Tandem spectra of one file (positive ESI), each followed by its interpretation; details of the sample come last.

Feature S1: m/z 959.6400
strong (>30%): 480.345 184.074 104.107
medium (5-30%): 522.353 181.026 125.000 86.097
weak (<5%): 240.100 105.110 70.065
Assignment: Low-mass fragments fit 104.107 C5H14NO+, 86.097 C5H12N+. Often a marker: 104.107 (choline); isomers are possible. It comes off at 385 s.

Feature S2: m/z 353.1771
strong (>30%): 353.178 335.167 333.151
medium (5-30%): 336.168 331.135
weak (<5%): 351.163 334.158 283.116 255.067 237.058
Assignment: Mass differences fit H2O to 335.167. Ranked ion formulas (unconfirmed): C20H22FN4O+, score 0.90; C19H29O4S+, score 0.10. If right, neutral C20H21FN4O, [M+H]+. Under C20H22FN4O+: assigned ions: 335.167 C20H20FN4+, 237.058 C13H6FN4+. It comes off at 387 s.

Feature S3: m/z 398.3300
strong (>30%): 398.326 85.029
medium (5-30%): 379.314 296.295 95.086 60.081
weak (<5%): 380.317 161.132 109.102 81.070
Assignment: Low-mass fragments fit 95.086 C7H11+, 85.029 C4H5O2+, 60.081 C3H10N+. Often a marker: 85.029 (the acylcarnitine marker); isomers are possible. It comes off at 370 s.

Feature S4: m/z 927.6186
strong (>30%): 464.313 [C23H47NO6P+] 446.306 [C30H40NO2+] 310.311 [C20H40NO+] 292.300 [C20H38N+]
medium (5-30%): 465.314 390.277 [C20H41NO4P+] 293.303 104.107 [C5H14NO+] 86.097 [C5H12N+] 84.081 [C5H10N+]
Assignment: Tentative composition C46H93N2O12P2+. It comes off at 393 s.

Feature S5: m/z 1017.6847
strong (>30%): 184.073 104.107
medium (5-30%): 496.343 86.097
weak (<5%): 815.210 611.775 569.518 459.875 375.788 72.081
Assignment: Low-mass fragments fit 104.107 C5H14NO+, 86.097 C5H12N+. Often a marker: 104.107 (choline); isomers are possible. It comes off at 378 s.

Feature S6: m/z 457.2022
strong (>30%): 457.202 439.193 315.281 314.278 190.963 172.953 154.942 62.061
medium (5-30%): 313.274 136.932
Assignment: Mass differences fit H2O to 439.193. Low-mass fragments fit 62.061 C2H8NO+. It comes off at 370 s.

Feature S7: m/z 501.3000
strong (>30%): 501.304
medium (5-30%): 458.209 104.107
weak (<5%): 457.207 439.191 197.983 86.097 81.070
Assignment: Low-mass fragments fit 104.107 C5H14NO+, 86.097 C5H12N+, 81.070 C6H9+. Often a marker: 104.107 (choline), 86.097 (leucine or isoleucine immonium); isomers are possible. It comes off at 369 s.

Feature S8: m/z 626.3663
strong (>30%): 534.320 [C26H49NO8P+ (loss of C3H8O3)] 292.300 [C20H38N+] 286.068 [C8H17NO8P+] 104.107 [C5H14NO+]
medium (5-30%): 310.311 [C20H40NO+] 131.071 [C6H11O3+] 86.060 [C4H8NO+] 84.081 [C5H10N+] 62.060 [C2H8NO+] 59.050 [C3H7O+]
Assignment: Tentative composition C29H57NO11P+. This ion alone may not settle the call. It comes off at 389 s.

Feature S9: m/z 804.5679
strong (>30%): 131.070 [C6H11O3+] 59.050 [C3H7O+]
medium (5-30%): 117.091 [C6H13O2+] 104.107 103.075 [C5H11O2+] 86.097 72.081 70.066
weak (<5%): 120.080 84.081
Assignment: Tentative composition C39H82NO15+. It comes off at 369 s.
Candidates for C39H78O15 [M+NH4]+, with the chance of each: CC(O)COC(C)COC(C)COC(C)COC(C)COC(C)COC(C)COC(C)COC(C)COC(C)COC(C)COC(C)COC(C)C(=O)O (in silico), p=0.11; CC(O)COC(C)COC(C)COC(C)COC(C)COC(C)COC(C)COC(C)COC(C)COC(C)COC(C)COC(C)COCCC(=O)O, p=0.06; none of these, p=0.83

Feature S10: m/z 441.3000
strong (>30%): 249.112 [C14H17O4+ (loss of C14H24)] 237.113 [C13H17O4+] 95.086 [C7H11+] 81.070 [C6H9+] 69.070 [C5H9+]
medium (5-30%): 441.300 [precursor] 199.061 195.065 [C10H11O4+] 181.050 [C9H9O4+] 109.101 [C8H13+]
Assignment: Likely formula C28H40O4 ([M+H]+, ion C28H41O4+). It comes off at 388 s.
Candidates for C28H40O4 [M+H]+, with the chance of each: CC(C)=CCCC(C)=CCC1(CC=C(C)C)C(=O)C(CC=C(C)C)=C(O)C(C(=O)O)=C1C, p=0.05; CC(=O)C1=C(O)C2(CC=C(C)C)CC(CC=C(C)C)C(C)(C)C(CC=C(C)C)(C1=O)C2=O, p=0.04; CC(C)=CCC(=O)C1=C(O)C2(C)CC(CC=C(C)C)C(C)(C)C(CC=C(C)C)(C1=O)C2=O, p=0.04; CC(=O)c1c(O)cc(OCC=C(C)CCC=C(C)C)c(CC=C(C)CCC=C(C)C)c1O, p=0.03; none of these, p=0.84

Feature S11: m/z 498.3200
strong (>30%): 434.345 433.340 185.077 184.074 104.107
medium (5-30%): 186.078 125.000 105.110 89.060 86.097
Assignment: Low-mass fragments fit 104.107 C5H14NO+, 89.060 C4H9O2+, 86.097 C5H12N+. Often a marker: 104.107 (choline); isomers are possible. It comes off at 395 s.

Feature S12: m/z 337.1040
strong (>30%): 337.105 [precursor] 123.044 [C7H7O2+]
medium (5-30%): 319.262 319.195 95.086 [C7H11+] 81.070 [C6H9+] 69.070 [C5H9+] 67.055 [C5H7+]
weak (<5%): 335.165 109.101 [C8H13+]
Assignment: Tentative composition C18H18NaO5+. A better scan would help confirm this. It comes off at 390 s.

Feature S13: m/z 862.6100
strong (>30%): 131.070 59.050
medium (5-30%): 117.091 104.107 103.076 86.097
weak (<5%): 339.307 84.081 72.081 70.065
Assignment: Low-mass fragments fit 131.070 C6H11O3+, 117.091 C6H13O2+, 104.107 C5H14NO+, 103.076 C5H11O2+, 86.097 C5H12N+, 59.050 C3H7O+. Often a marker: 104.107 (choline); isomers are possible. It comes off at 385 s.

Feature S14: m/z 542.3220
strong (>30%): 483.249 [C23H41NaO7P+ (loss of C3H9N)] 104.107 [C5H14NO+]
medium (5-30%): 146.982 [C2H5NaO4P+] 86.097 [C5H12N+]
weak (<5%): 542.327 [precursor] 484.251 337.278 299.334 109.101 95.086
Assignment: Likely formula C26H50NO7P ([M+Na]+, ion C26H50NNaO7P+). Likely class: Glycerophospholipids. It comes off at 371 s.

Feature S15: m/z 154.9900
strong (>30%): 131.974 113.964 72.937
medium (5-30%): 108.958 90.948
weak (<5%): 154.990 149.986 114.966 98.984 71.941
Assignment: Likely inorganic or metal-containing ion. It comes off at 388 s.

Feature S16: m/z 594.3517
strong (>30%): 104.107 [C5H14NO+]
medium (5-30%): 535.279 [C27H45NaO7P+ (loss of C3H9N)] 301.155 [C13H27NaO4P+] 146.982 [C2H5NaO4P+] 86.097 [C5H12N+]
weak (<5%): 287.938 246.170 126.856 68.894 59.050 [C3H7O+]
Assignment: Tentatively the lipid LPC 22:4 (C30H54NO7P, [M+Na]+). It comes off at 392 s.

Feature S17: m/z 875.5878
strong (>30%): 438.298 [C21H45NO6P+] 284.295 [C18H38NO+] 266.284 [C18H36N+]
medium (5-30%): 420.288 [C21H43NO5P+] 104.107 [C5H14NO+] 86.096 [C5H12N+] 84.081 [C5H10N+]
weak (<5%): 439.297 395.255 155.011 [C3H8O5P+]
Assignment: Tentative composition C42H89N2O12P2+. It comes off at 384 s.

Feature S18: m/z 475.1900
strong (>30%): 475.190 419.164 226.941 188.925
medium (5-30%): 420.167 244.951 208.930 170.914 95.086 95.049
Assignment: Low-mass fragments fit 95.086 C7H11+, 95.049 C6H7O+. It comes off at 392 s.

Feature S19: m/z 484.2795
strong (>30%): 441.238 [C21H39NaO6P+ (loss of C2H5N)] 176.993 [C3H7NaO5P+]
medium (5-30%): 484.275 [precursor] 423.227 [C21H37NaO5P+ (loss of C2H7NO)] 365.861 184.073 89.060 86.096 [C5H12N+] 84.081 [C5H10N+] 81.070 [C6H9+]
Assignment: Tentatively the lipid LPE O-18:3 (C23H44NO6P, [M+Na]+). It comes off at 371 s.

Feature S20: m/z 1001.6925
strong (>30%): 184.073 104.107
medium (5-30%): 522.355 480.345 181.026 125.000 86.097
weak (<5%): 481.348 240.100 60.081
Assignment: Low-mass fragments fit 104.107 C5H14NO+, 86.097 C5H12N+. Often a marker: 104.107 (choline); isomers are possible. It comes off at 386 s.

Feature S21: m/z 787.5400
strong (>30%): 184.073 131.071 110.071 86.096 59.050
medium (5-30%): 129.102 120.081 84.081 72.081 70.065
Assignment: Low-mass fragments fit 131.071 C6H11O3+, 129.102 C6H13N2O+, 120.081 C8H10N+, 110.071 C5H8N3+, 86.096 C5H12N+, 84.081 C5H10N+, 72.081 C4H10N+, 70.065 C4H8N+, 59.050 C3H7O+. Often a marker: 120.081 (phenylalanine immonium), 110.071 (histidine immonium), 84.081 (lysine or pipecolate immonium); isomers are possible. It comes off at 371 s.

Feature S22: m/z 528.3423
strong (>30%): 469.268 [C23H43NaO6P+ (loss of C3H9N)] 104.107 [C5H14NO+]
medium (5-30%): 86.097 [C5H12N+]
weak (<5%): 528.345 [precursor] 468.259 146.982 105.110 95.086 84.081 81.070
Assignment: Likely the lipid LPC O-18:2 (C26H52NO6P, [M+Na]+). It comes off at 371 s.

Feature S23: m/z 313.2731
strong (>30%): 313.274 [precursor] 95.086 [C7H11+] 85.101 [C6H13+] 83.086 [C6H11+] 81.070 [C6H9+] 76.040 71.086 [C5H11+] 57.070 [C4H9+]
medium (5-30%): 69.070 [C5H9+] 67.055 [C5H7+]
Assignment: Composition C19H37O3+; not identified further. Likely class: Glycerolipids. It comes off at 391 s.

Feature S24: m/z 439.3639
strong (>30%): 439.365 [precursor] 158.093 [C6H12N3O2+]
medium (5-30%): 422.338 [C24H44N3O3+ (loss of NH3)] 380.316 [C23H42NO3+ (loss of CH5N3)] 175.119 [C6H15N4O2+] 116.071 [C5H10NO2+] 115.087 [C5H11N2O+] 112.087 [C5H10N3+] 70.065 [C4H8N+] 60.056
Assignment: Tentatively the lipid FA 18:1 amide of arginine (C24H46N4O3, [M+H]+). It comes off at 370 s.

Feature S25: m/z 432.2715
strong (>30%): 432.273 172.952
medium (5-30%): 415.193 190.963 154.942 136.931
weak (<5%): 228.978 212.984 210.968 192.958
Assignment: Composition C23H39NNaO5+; not identified further. This ion alone may not settle the call. It comes off at 382 s.

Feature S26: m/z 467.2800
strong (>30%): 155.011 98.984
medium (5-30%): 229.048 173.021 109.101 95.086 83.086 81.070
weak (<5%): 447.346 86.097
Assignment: Low-mass fragments fit 109.101 C8H13+, 95.086 C7H11+, 83.086 C6H11+, 81.070 C6H9+. It comes off at 379 s.

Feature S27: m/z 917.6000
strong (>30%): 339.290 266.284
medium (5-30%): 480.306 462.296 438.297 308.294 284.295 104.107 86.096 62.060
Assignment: Low-mass fragments fit 104.107 C5H14NO+, 86.096 C5H12N+, 62.060 C2H8NO+. Often a marker: 104.107 (choline); isomers are possible. It comes off at 383 s.

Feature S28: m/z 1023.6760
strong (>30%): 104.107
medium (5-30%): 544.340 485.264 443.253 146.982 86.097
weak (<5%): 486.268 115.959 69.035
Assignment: Low-mass fragments fit 104.107 C5H14NO+, 86.097 C5H12N+. Often a marker: 104.107 (choline); isomers are possible. It comes off at 386 s.

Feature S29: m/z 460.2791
strong (>30%): 417.238 [C19H39NaO6P+ (loss of C2H5N)] 176.993 [C3H7NaO5P+]
medium (5-30%): 460.281 [precursor] 418.241 399.228 [C19H37NaO5P+ (loss of C2H7NO)] 195.003 [C3H9NaO6P+] 145.998 [C2H6NNaO3P+] 120.966
weak (<5%): 337.271
Assignment: Tentatively the lipid LPE O-16:1 (C21H44NO6P, [M+Na]+). It comes off at 383 s.

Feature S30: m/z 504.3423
strong (>30%): 445.269 [C21H43NaO6P+ (loss of C3H9N)] 104.107 [C5H14NO+] 86.097 [C5H12N+]
medium (5-30%): 504.344 [precursor] 446.272 163.016 146.982 [C2H5NaO4P+] 125.000
weak (<5%): 105.111 71.073
Assignment: Tentatively the lipid LPC O-16:0 (C24H52NO6P, [M+Na]+). It comes off at 384 s.

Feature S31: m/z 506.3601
strong (>30%): 104.107 [C5H14NO+]
medium (5-30%): 506.361 [precursor] 184.073 [C5H15NO4P+] 125.000 [C2H6O4P+] 86.097 [C5H12N+]
weak (<5%): 226.940 105.110 81.070 67.055 60.081 [C3H10N+]
Assignment: Likely the lipid LPC O-18:2 (C26H52NO6P, [M+H]+). It comes off at 370 s.

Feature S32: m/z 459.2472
strong (>30%): 417.238 [C19H39NaO6P+ (loss of C2H2O)] 176.993 [C3H7NaO5P+]
medium (5-30%): 459.246 [precursor] 399.226 [C19H37NaO5P+ (loss of C2H4O2)] 313.273 [C19H37O3+ (loss of C2H4NaO4P)] 146.982 [C2H5NaO4P+]
weak (<5%): 195.003 172.954 145.998 81.070
Assignment: Likely formula C21H41O7P ([M+Na]+, ion C21H41NaO7P+). Likely class: Glycerophospholipids. A better scan would help confirm this. It comes off at 380 s.
Candidates for C21H41O7P [M+Na]+, with the chance of each: C=COP(=O)(O)OCC(O)COC(=O)CCCCCCCCCCCCCCC, p=0.18; CCCCCCCCCCCCCCCC(=O)OCC(O)COP1(=O)OCCO1 (in silico), p=0.07; none of these, p=0.75

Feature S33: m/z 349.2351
strong (>30%): 349.235 [precursor]
medium (5-30%): 123.044 [C7H7O2+]
weak (<5%): 262.094 176.124 124.048 121.102 [C9H13+] 95.085 [C7H11+] 81.070 [C6H9+] 69.070 [C5H9+] 59.050 [C3H7O+]
Assignment: Tentative composition C19H34NaO4+. This ion alone may not settle the call. It comes off at 394 s.

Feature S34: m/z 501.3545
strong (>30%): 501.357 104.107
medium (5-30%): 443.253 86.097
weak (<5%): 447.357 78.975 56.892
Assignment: Low-mass fragments fit 104.107 C5H14NO+, 86.097 C5H12N+. Often a marker: 104.107 (choline), 86.097 (leucine or isoleucine immonium); isomers are possible. It comes off at 389 s.

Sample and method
Organism or sample type: Mus musculus
Mass spectrometer: Q Exactive
Preparation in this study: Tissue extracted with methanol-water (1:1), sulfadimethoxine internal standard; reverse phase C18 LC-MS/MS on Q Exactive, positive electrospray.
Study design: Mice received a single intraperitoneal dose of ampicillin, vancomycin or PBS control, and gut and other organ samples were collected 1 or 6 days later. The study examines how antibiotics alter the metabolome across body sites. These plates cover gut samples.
Sample metadata: method: reverse phase C18, positive ESI, Q Exactive; extract: methanol-water (1:1); material: caecum
Data set: ABX 3D Mouse Plates 1-16
